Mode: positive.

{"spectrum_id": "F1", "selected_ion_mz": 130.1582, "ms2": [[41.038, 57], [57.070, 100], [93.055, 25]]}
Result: Fragments: 57.070 C4H9+, 41.038 C3H5+. The ion is C8H20N+. Class: Organonitrogen compounds. Eluted at 172 s.

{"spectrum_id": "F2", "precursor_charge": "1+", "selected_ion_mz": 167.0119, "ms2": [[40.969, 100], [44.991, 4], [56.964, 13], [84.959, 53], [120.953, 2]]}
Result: Reads as inorganic or metal-containing ion. Eluted at 194 s.

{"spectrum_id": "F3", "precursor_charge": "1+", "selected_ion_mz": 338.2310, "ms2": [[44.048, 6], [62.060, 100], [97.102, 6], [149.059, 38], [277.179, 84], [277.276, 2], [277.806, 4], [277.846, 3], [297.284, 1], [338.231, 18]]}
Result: Ion formula probably C19H32NO4+. Eluted at 182 s.

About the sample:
Source: Penicillium atrosanguineum
Instrument: 6545 Q-TOF LC/MS
Medium: PDB Difco
Strain: 34669
Time: 11 days
Genotype: wild type
Extract: methanol 1:1
Data set: Phoenicin switch: Penicillium atrosanguineum on various growth media dataset 2
Repository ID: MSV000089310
